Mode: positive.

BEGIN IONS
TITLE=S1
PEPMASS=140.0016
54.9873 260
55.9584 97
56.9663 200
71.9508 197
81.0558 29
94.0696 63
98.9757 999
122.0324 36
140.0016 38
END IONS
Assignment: Likely inorganic or metal-containing ion. Estimated probability 0.80. Retention 0.1 min.

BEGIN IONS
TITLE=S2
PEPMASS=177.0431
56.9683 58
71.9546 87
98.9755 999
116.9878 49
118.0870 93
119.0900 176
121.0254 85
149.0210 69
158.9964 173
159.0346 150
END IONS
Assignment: Likely metal adduct ion. Estimated probability 0.84. Retention 0.1 min.

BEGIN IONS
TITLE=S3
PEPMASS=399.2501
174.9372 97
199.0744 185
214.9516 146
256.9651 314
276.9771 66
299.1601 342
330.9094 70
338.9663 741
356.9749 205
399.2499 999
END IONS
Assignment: Tentative composition C18H40O7P+. This scan alone may not settle the call. Retention 0.1 min.

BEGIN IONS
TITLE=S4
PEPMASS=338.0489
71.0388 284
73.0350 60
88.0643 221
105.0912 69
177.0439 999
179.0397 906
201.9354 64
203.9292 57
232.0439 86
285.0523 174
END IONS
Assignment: Likely inorganic or metal-containing ion. This scan alone may not settle the call. Estimated probability 0.69. Retention 0.3 min.

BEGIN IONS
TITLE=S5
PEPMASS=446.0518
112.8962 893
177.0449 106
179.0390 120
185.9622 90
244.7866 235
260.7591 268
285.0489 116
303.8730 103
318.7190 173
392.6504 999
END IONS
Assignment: Likely inorganic or metal-containing ion. Estimated probability 0.80. Retention 0.3 min.

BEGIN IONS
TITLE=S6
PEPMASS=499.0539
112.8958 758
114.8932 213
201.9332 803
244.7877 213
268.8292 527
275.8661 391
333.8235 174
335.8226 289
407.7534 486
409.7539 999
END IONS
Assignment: Likely inorganic or metal-containing ion. Estimated probability 0.80. Retention 0.4 min.

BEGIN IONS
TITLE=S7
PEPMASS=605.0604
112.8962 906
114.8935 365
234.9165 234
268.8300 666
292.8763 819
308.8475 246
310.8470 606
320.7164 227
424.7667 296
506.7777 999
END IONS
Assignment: Likely inorganic or metal-containing ion. Estimated probability 0.80. Retention 0.4 min.

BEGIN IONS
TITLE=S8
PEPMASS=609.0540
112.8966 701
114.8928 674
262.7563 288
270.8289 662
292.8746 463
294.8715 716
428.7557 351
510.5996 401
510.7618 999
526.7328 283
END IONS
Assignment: Likely inorganic or metal-containing ion. Estimated probability 0.80. Retention 0.4 min.

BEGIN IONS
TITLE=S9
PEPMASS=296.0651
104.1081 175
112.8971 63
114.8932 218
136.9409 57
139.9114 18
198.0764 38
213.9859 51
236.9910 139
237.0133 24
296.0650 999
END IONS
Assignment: The ion is C8H20KNO6P+. This ion alone may not settle the call. Retention 0.4 min.

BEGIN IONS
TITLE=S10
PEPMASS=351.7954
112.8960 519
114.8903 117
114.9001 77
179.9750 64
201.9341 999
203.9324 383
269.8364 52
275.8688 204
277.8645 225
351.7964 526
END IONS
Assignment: Likely inorganic or metal-containing ion. Estimated probability 0.80. Retention 0.4 min.

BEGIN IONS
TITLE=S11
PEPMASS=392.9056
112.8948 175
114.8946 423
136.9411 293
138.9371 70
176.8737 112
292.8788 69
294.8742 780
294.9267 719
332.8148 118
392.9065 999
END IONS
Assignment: Likely inorganic or metal-containing ion. Estimated probability 0.80. Retention 0.4 min.

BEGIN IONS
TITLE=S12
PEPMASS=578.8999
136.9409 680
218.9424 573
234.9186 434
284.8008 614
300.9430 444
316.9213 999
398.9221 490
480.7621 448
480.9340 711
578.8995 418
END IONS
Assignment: Likely inorganic or metal-containing ion. Estimated probability 0.80. Retention 0.4 min.

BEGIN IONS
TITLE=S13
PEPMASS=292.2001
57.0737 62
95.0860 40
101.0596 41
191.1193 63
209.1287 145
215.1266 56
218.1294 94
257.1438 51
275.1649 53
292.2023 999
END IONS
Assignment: Candidate ion formulas, none certain: C16H26N3O2+, score 0.10. Small ions: 95.0860 C7H11+. Retention 0.5 min.

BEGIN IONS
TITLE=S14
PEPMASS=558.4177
59.0523 49
117.0916 67 C6H13O2+
175.1314 114
233.1738 59 C12H25O4+
291.2171 26 C15H31O5+
349.2553 35
407.2913 13
414.2276 11
541.3928 405 C27H57O10+ (loss of NH3)
558.4194 999 C27H60NO10+ precursor
END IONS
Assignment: Tentative composition C27H60NO10+. The call may need more than this one scan. Estimated probability 0.60. Retention 0.6 min.
Chance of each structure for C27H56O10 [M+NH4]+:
- PPG (9), CC(O)COC(C)COC(C)COC(C)COC(C)COC(C)COC(C)COC(C)COC(C)CO, p=10%
- none of these, p=90%

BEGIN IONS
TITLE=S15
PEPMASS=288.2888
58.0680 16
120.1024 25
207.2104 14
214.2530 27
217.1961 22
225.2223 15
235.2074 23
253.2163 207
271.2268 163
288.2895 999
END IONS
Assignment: Tentative composition C17H38NO2+. Retention 0.7 min.

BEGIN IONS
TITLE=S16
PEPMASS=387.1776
77.0409 33
93.0706 33
105.0708 999 C8H9+
119.0491 46 C8H7O+
121.0661 170
147.0649 35
175.0144 59
267.1250 62
331.1309 229
387.1826 981 C22H27O6+ precursor
END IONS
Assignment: [M+H]+ of C22H26O6; best candidate, uncertain: Cc1ccc(C2OC3COC(c4ccc(C)cc4)OC3C(C(O)CO)O2)cc1. Estimated probability 0.51. Retention 0.7 min.
Chance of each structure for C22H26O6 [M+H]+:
- Cc1ccc(C2OC3COC(c4ccc(C)cc4)OC3C(C(O)CO)O2)cc1, p=51%
- Cc1ccc(C2OCC(C(O)C(O)C3COC(c4ccc(C)cc4)O3)O2)cc1, p=5%
- none of these, p=44%

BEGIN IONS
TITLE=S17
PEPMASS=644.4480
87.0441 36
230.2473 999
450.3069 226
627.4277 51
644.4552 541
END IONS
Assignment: Candidate ion formulas, none certain: C31H67NO10P+, score 0.22. Retention 0.8 min.

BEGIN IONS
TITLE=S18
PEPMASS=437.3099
224.1388 74 C11H18N3O2+
252.1707 176 C13H22N3O2+
256.9648 202
303.1205 112
308.1978 430 C16H26N3O3+
336.2271 682 C18H30N3O3+
374.2462 363
392.2544 707 C21H34N3O4+ (loss of C2H7N)
420.2867 999 C23H38N3O4+ (loss of NH3)
437.3113 556 C23H41N4O4+ precursor
END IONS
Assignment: Tentative composition C23H41N4O4+. This scan alone may not settle the call. Estimated probability 0.64. Retention 0.8 min.

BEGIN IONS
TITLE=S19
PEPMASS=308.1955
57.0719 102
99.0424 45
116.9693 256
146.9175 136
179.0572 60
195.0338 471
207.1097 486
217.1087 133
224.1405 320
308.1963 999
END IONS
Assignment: The ion is C16H26N3O3+. This scan alone may not settle the call. Retention 0.9 min.

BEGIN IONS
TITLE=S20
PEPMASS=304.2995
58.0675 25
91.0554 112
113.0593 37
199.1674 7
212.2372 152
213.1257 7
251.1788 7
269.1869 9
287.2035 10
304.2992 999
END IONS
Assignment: Tentative composition C21H38N+. This scan alone may not settle the call. Retention 0.9 min.

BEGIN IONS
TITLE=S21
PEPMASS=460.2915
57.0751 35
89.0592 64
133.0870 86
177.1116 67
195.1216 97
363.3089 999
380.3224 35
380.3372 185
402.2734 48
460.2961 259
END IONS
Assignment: Mass differences fit SO3 to 380.3372. Small ions: 133.0870 C6H13O3+, 89.0592 C4H9O2+. Retention 0.9 min.

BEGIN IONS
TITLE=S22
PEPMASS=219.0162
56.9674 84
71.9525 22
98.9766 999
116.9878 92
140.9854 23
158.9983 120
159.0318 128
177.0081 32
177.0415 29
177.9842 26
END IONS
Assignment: Likely metal adduct ion. Estimated probability 0.66. Retention 1.0 min.

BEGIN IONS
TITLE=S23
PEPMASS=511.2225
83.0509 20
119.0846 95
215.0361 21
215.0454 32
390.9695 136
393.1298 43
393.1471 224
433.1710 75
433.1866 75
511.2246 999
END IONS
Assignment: Tentative composition C29H36O6P+. This ion alone may not settle the call. Retention 1.0 min.

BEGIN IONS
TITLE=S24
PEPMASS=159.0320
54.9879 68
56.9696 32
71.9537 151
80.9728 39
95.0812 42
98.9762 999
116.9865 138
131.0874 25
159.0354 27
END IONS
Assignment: Likely inorganic or metal-containing ion. Estimated probability 0.80. Retention 1.1 min.

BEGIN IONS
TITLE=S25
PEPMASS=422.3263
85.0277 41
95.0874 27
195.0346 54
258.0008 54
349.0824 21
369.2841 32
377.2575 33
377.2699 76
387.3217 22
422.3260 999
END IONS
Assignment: Mass differences fit C2H7N to 377.2699. Small ions: 85.0277 C4H5O2+. Retention 1.1 min.

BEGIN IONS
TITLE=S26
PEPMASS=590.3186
146.9796 46
313.2727 124 C19H37O3+
385.2820 17
407.2458 30
407.2593 90 C27H35O3+
531.2474 394 C27H41NaO7P+ (loss of C3H9N)
555.3055 35
573.3085 35
581.8830 36
590.3209 999 C30H50NNaO7P+ precursor
END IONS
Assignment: Tentatively the lipid LPC 22:6 (C30H50NO7P, [M+Na]+). Estimated probability 0.59. Retention 1.2 min.

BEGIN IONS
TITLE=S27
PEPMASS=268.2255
95.0877 64
107.0859 66 C8H11+
109.1021 102 C8H13+
116.9697 66
133.1004 57 C10H13+
191.1792 836 C14H23+ (loss of C2H7NO2)
233.1848 214
251.1624 96
251.1997 999 C16H27O2+ (loss of NH3)
268.2293 174 C16H30NO2+ precursor
END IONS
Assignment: [M+NH4]+ of C16H26O2; best candidate, uncertain: Sclareolide, CC1(C)CCCC2(C)C1CCC1(C)OC(=O)CC12. Estimated probability 0.52. Retention 1.2 min.
Chance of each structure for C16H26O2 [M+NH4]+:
- Sclareolide, CC1(C)CCCC2(C)C1CCC1(C)OC(=O)CC12, p=52%
- CC1CC2C(C)(C)CCCC2(C)C2CC(=O)OC12, p=3%
- none of these, p=45%

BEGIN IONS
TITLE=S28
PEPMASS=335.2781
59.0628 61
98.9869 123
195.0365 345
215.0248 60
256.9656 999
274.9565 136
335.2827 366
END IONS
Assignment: Tentative composition C18H39O5+. This ion alone may not settle the call. Retention 1.2 min.

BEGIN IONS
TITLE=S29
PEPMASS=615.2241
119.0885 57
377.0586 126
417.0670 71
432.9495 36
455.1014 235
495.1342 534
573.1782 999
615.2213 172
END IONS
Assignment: Candidate ion formulas, none certain: C26H40NaO15+, score 0.45. Mass differences fit C3H6 to 573.1782. Retention 1.3 min.

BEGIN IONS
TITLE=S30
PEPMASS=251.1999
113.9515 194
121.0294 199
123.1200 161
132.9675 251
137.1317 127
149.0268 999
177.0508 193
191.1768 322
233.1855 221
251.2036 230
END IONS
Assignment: Ion C16H27O2+, likely [M+H]+ of C16H26O2; structure open. Some main peaks are unassigned, so the spectrum may be mixed. Retention 1.3 min.

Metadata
Source: Mus musculus
Material: Retina
Method: positive ion mode
Health: diabetic
Genotype: db/db diabetic
Data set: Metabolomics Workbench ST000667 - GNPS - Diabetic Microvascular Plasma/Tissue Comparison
